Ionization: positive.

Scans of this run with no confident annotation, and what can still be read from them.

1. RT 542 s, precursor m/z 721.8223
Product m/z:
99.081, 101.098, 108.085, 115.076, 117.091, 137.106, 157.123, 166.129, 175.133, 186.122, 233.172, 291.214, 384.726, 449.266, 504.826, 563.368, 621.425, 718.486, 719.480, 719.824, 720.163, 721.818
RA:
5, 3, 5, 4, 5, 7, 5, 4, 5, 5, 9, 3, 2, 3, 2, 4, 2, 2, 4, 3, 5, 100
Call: Fragments with one fitting formula: 157.123 C9H17O2+, 137.106 C8H13N2+, 117.091 C6H13O2+, 99.081 C6H11O+. No formula scored well. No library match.

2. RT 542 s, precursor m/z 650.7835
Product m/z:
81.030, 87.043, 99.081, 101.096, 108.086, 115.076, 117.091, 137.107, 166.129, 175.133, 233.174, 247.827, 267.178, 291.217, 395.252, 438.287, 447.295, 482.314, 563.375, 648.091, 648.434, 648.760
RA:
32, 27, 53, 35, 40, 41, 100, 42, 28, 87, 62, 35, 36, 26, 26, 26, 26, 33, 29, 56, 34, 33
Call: Fragments with one fitting formula: 137.107 C8H13N2+, 117.091 C6H13O2+, 115.076 C6H11O2+, 101.096 C6H13O+, 87.043 C4H7O2+. No formula scored well. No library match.

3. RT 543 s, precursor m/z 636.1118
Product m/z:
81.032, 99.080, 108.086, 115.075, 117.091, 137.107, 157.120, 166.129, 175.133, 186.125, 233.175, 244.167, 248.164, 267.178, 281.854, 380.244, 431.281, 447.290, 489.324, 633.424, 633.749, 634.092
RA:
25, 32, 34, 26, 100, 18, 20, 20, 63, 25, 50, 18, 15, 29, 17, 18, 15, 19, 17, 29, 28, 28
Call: Fragments with one fitting formula: 137.107 C8H13N2+, 117.091 C6H13O2+, 99.080 C6H11O+. No formula scored well. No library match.

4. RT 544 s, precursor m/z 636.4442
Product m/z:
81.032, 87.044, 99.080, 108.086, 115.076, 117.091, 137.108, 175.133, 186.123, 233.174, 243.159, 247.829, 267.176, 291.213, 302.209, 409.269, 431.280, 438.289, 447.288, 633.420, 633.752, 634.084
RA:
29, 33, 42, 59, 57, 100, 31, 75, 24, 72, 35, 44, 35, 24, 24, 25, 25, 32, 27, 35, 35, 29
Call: Fragments with one fitting formula: 137.108 C8H13N2+, 117.091 C6H13O2+, 115.076 C6H11O2+, 99.080 C6H11O+, 87.044 C4H7O2+. No formula scored well. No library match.

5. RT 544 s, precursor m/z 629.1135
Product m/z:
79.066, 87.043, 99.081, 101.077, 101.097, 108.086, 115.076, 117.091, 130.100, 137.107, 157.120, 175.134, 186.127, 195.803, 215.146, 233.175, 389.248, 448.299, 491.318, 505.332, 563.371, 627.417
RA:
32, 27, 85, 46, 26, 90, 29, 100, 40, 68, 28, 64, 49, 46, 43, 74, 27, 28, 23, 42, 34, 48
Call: Fragments with one fitting formula: 137.107 C8H13N2+, 117.091 C6H13O2+, 99.081 C6H11O+, 87.043 C4H7O2+. No formula scored well. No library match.

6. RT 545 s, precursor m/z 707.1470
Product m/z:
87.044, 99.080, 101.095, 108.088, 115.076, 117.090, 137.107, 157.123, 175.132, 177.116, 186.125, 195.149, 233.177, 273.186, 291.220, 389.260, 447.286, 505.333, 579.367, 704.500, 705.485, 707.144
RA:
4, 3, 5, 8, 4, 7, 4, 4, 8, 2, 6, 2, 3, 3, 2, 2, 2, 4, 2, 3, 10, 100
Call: Fragments with one fitting formula: 157.123 C9H17O2+, 137.107 C8H13N2+, 87.044 C4H7O2+. No formula scored well. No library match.

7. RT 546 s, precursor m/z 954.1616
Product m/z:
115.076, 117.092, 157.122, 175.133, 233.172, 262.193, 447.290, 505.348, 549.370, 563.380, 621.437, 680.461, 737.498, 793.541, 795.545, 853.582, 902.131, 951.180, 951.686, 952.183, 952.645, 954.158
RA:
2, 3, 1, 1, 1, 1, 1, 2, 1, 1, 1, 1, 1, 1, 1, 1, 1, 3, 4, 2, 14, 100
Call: Fragments with one fitting formula: 157.122 C9H17O2+, 115.076 C6H11O2+. No formula scored well. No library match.

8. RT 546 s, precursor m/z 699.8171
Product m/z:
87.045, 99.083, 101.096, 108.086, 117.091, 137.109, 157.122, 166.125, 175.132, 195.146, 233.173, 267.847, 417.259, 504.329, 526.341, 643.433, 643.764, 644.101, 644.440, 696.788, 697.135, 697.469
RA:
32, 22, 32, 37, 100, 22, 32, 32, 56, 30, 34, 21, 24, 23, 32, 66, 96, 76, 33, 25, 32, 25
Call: Fragments with one fitting formula: 157.122 C9H17O2+, 117.091 C6H13O2+, 101.096 C6H13O+. No formula scored well. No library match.

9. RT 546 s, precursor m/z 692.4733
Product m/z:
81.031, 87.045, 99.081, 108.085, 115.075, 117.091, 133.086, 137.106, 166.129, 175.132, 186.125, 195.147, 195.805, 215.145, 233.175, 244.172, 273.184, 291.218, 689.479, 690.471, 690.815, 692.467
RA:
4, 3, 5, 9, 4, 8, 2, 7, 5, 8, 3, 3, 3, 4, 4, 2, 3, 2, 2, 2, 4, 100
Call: Fragments with one fitting formula: 133.086 C6H13O3+, 117.091 C6H13O2+, 115.075 C6H11O2+, 99.081 C6H11O+. No formula scored well. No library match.

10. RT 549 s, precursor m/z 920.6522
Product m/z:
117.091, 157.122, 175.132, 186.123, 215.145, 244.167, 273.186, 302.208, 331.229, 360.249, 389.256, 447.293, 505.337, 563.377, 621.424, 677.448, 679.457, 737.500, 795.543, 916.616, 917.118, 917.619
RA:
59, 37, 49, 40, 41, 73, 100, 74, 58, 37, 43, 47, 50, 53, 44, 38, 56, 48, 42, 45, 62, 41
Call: Fragments with one fitting formula: 157.122 C9H17O2+, 117.091 C6H13O2+. No formula scored well. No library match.

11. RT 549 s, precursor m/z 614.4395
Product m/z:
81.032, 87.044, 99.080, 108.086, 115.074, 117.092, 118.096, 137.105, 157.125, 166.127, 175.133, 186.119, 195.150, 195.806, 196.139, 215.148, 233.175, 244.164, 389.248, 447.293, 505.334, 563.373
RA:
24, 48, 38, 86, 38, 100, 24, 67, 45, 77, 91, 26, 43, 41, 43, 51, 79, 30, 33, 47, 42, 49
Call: Fragments with one fitting formula: 99.080 C6H11O+, 87.044 C4H7O2+. No formula scored well. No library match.

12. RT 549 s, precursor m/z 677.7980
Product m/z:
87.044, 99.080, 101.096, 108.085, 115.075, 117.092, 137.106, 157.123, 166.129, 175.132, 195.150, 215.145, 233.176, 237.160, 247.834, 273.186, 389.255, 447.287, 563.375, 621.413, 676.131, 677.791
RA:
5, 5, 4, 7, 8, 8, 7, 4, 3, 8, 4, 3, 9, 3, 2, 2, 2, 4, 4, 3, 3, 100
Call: Fragments with one fitting formula: 115.075 C6H11O2+, 101.096 C6H13O+, 99.080 C6H11O+, 87.044 C4H7O2+. No formula scored well. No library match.

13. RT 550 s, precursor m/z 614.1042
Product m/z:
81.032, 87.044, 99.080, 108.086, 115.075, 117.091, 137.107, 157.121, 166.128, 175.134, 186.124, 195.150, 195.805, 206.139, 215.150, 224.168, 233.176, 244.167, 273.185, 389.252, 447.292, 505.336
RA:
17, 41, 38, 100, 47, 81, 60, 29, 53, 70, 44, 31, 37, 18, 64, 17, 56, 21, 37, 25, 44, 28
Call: Fragments with one fitting formula: 137.107 C8H13N2+, 117.091 C6H13O2+, 115.075 C6H11O2+, 87.044 C4H7O2+. No formula scored well. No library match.

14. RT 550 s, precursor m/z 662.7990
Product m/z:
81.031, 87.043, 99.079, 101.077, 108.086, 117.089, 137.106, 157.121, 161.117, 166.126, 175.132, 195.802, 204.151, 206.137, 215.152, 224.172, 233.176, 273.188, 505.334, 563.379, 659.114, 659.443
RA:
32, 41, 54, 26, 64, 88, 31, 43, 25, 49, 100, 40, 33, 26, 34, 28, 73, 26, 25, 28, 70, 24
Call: Fragments with one fitting formula: 161.117 C8H17O3+. No formula scored well. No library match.

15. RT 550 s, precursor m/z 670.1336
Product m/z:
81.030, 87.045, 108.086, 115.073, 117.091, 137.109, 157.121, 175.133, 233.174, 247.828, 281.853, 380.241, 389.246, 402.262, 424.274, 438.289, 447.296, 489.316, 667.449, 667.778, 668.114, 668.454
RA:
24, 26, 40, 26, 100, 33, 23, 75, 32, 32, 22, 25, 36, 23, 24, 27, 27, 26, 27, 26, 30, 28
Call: Fragments with one fitting formula: 117.091 C6H13O2+. No formula scored well. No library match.

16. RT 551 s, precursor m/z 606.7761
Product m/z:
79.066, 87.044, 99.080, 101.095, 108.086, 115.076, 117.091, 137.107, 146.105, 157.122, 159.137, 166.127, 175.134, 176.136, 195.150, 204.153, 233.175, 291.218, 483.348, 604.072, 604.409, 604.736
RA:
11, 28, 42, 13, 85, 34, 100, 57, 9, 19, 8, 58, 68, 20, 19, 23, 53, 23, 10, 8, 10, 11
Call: Fragments with one fitting formula: 157.122 C9H17O2+, 137.107 C8H13N2+, 117.091 C6H13O2+, 87.044 C4H7O2+. No formula scored well. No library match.

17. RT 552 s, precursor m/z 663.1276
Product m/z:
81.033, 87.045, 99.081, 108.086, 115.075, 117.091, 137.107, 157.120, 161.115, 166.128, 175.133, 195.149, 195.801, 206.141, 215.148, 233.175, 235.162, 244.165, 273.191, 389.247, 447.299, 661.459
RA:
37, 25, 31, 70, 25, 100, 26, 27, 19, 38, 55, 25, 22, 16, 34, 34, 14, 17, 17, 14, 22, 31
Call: Fragments with one fitting formula: 137.107 C8H13N2+, 117.091 C6H13O2+, 115.075 C6H11O2+. No formula scored well. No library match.

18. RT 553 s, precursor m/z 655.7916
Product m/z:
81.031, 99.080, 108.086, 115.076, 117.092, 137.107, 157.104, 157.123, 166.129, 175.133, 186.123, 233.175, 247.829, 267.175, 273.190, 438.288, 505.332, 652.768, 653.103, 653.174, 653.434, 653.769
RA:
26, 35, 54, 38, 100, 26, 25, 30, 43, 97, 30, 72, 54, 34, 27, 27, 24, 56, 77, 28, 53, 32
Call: Fragments with one fitting formula: 137.107 C8H13N2+. No formula scored well. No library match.

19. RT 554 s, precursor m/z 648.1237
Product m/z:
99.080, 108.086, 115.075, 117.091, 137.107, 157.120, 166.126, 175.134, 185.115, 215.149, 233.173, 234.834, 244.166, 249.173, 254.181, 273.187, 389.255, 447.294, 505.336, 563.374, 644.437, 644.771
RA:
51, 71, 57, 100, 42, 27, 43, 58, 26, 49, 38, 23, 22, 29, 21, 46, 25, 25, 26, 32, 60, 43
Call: Fragments with one fitting formula: 137.107 C8H13N2+, 117.091 C6H13O2+, 115.075 C6H11O2+. No formula scored well. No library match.

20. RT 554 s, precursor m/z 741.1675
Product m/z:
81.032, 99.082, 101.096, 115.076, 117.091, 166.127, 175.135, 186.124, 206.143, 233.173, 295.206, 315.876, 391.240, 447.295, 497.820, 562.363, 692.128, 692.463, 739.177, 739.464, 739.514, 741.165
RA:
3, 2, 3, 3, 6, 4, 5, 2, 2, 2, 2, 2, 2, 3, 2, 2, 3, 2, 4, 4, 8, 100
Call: Fragments with one fitting formula: 117.091 C6H13O2+, 115.076 C6H11O2+, 101.096 C6H13O+. No formula scored well. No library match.

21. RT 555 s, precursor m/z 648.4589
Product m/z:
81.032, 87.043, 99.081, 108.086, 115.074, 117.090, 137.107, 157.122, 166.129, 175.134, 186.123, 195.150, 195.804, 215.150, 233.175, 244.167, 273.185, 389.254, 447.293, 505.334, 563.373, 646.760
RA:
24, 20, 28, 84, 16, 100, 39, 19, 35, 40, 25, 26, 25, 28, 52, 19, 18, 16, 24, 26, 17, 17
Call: Fragments with one fitting formula: 157.122 C9H17O2+, 137.107 C8H13N2+, 99.081 C6H11O+. No formula scored well. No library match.

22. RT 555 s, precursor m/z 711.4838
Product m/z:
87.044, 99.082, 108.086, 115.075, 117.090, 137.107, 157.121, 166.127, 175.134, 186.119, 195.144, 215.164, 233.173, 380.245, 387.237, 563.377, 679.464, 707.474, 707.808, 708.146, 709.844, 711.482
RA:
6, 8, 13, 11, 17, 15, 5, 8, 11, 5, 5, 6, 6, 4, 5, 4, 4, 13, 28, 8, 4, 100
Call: Fragments with one fitting formula: 137.107 C8H13N2+, 87.044 C4H7O2+. No formula scored well. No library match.
